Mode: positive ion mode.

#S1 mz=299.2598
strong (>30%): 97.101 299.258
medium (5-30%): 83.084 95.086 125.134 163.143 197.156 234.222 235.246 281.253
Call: Best ion formula, uncertain: C18H35O3+. RT 4.8 min.

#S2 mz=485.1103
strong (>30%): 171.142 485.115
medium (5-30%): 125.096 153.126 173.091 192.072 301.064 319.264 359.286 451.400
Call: Best ion formula, uncertain: C23H21F3N2NaO3S+. Another ion of the same compound would help confirm this. RT 5.1 min.

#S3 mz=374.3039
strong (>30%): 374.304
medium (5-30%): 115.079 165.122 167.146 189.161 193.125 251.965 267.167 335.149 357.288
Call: Best ion formula, uncertain: C22H41NNaO2+. Another ion of the same compound would help confirm this. RT 5.1 min.

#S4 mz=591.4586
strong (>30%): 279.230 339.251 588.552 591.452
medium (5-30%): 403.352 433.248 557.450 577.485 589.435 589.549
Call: Best ion formula, uncertain: C36H63O6+. This scan alone may not settle the call. Much of the strong signal is not assigned to this ion. RT 5.7 min.

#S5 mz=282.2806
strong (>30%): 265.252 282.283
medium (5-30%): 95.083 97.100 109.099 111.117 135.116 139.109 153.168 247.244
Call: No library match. No confident formula. Mass differences fit NH3 to 265.252, H2O + NH3 to 247.244. Low-mass fragments fit 111.117 C8H15+, 97.100 C7H13+. RT 5.2 min.

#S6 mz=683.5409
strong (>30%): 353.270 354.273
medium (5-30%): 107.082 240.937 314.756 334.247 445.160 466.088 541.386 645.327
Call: Ion formula C38H76NaO8+; adduct and structure open. This scan alone may not settle the call. RT 5.2 min.
Fragment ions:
353.270: C21H37O4+

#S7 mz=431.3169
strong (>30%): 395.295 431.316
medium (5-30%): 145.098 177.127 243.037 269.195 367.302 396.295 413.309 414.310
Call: Ion formula C27H43O4+; adduct and structure open. RT 4.4 min.

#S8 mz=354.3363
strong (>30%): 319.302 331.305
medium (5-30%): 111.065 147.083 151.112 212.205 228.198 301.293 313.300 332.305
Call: Ion formula C22H44NO2+; adduct and structure open. This scan alone may not settle the call. Much of the strong signal is not assigned to this ion. RT 5.3 min.

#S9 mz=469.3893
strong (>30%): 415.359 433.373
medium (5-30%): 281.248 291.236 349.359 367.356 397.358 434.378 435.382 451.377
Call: Best ion formula, uncertain: C28H53O5+. RT 5.4 min.

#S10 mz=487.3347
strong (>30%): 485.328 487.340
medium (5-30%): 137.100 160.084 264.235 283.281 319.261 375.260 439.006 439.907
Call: Best ion formula, uncertain: C28H48NaO5+. Another ion of the same compound would help confirm this. RT 5.0 min.

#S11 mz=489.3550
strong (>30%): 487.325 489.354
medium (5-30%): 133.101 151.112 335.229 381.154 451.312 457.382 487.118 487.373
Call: Best ion formula, uncertain: C30H49O5+. This scan alone may not settle the call. RT 5.1 min.

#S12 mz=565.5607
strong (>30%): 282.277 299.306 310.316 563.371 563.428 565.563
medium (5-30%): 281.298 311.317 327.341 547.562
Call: Best ion formula, uncertain: C36H73N2O2+. This scan alone may not settle the call. RT 5.7 min.

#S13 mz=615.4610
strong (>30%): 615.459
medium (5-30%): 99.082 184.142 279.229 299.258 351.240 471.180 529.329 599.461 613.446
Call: Best ion formula, uncertain: C38H63O6+. This scan alone may not settle the call. RT 5.6 min.

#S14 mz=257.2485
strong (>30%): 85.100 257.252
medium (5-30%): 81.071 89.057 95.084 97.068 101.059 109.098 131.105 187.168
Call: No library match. No confident formula. Low-mass fragments fit 85.100 C6H13+. RT 5.4 min.

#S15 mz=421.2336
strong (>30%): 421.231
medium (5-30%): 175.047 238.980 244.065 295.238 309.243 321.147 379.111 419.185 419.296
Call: Best ion formula, uncertain: C18H39NaO7P+. RT 4.6 min.

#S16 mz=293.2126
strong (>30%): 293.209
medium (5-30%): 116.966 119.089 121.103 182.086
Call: Best ion formula, uncertain: C18H29O3+. This scan alone may not settle the call. RT 4.5 min.

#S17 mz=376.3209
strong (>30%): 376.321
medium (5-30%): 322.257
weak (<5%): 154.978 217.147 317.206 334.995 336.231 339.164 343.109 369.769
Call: Best ion formula, uncertain: C24H42NO2+. This scan alone may not settle the call. RT 5.3 min.

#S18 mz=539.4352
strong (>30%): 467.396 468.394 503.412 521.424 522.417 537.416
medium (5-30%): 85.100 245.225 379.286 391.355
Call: Best ion formula, uncertain: C32H59O6+. This scan alone may not settle the call. RT 5.4 min.

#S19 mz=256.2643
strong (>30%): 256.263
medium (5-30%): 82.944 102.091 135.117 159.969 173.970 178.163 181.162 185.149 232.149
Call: Best ion formula, uncertain: C16H34NO+. This scan alone may not settle the call. RT 5.2 min.

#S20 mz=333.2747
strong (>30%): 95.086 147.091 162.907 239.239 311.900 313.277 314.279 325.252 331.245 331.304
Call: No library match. No confident formula. Low-mass fragments fit 95.086 C7H11+. RT 5.1 min.

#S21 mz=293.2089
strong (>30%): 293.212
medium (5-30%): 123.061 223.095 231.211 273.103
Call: Best ion formula, uncertain: C18H29O3+. This scan alone may not settle the call. RT 4.5 min.

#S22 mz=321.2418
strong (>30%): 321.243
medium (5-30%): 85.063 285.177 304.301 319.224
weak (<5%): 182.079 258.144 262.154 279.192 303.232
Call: Ion formula C20H33O3+; adduct and structure open. This scan alone may not settle the call. RT 4.8 min.

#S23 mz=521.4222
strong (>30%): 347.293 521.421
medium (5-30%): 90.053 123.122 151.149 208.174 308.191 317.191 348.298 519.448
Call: Best ion formula, uncertain: C32H57O5+. This scan alone may not settle the call. RT 4.9 min.

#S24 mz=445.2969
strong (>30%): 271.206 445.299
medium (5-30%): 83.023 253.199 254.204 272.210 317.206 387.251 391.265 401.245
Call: Ion C27H41O5+, likely [M+H]+ of C27H40O5; structure open. Class: Steroids and steroid derivatives. This scan alone may not settle the call. RT 4.5 min.
Fragment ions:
271.206: C19H27O+
387.251: C24H35O4+
391.265: C27H35O2+

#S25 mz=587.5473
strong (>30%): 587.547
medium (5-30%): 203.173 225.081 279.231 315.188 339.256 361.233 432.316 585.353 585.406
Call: Ion formula C36H72N2NaO2+; adduct and structure open. Another ion of the same compound would help confirm this. RT 5.5 min.

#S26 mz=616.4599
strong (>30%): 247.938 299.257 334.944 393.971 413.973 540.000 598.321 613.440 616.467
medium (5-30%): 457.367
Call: Best ion formula, uncertain: C38H63O6+. The selected precursor is its M+1 isotope peak. RT 5.6 min.

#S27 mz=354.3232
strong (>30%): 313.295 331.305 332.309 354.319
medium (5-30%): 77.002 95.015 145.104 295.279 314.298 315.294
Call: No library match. No confident formula. RT 5.7 min.

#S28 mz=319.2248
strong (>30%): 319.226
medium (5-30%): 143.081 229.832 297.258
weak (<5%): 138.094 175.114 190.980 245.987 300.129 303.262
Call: Ion formula C18H32NaO3+; adduct and structure open. Another ion of the same compound would help confirm this. RT 4.6 min.

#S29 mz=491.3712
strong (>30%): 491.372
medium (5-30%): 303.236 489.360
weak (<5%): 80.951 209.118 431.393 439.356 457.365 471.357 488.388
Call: Best ion formula, uncertain: C28H52NaO5+. Another ion of the same compound would help confirm this. RT 5.4 min.

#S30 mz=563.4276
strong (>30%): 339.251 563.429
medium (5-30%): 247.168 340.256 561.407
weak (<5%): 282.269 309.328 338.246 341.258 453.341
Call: Ion C32H60NaO6+, likely [M+Na]+ of C32H60O6; structure open. RT 5.5 min.

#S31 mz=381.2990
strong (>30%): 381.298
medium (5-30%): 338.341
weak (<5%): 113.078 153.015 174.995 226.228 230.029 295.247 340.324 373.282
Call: Ion formula C21H42NaO4+; adduct and structure open. Another ion of the same compound would help confirm this. RT 5.5 min.

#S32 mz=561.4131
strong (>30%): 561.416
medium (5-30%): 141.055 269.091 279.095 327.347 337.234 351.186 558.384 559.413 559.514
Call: Best ion formula, uncertain: C32H58NaO6+. This scan alone may not settle the call. RT 5.4 min.

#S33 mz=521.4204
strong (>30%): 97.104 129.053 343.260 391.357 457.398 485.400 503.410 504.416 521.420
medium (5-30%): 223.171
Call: Best ion formula, uncertain: C32H57O5+. This scan alone may not settle the call. RT 5.4 min.
Fragment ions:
129.053: C6H9O3+
391.357: C26H47O2+
457.398: C31H53O2+
485.400: C32H53O3+
503.410: C32H55O4+
521.420: precursor

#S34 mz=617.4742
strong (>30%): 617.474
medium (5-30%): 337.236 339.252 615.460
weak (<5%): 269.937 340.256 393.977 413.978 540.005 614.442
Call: Ion C36H66NaO6+, likely [M+Na]+ of C36H66O6; structure open. RT 5.8 min.

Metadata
Sample origin: Homo sapiens
Acquired on: maXis
Project: DrugMetabolism
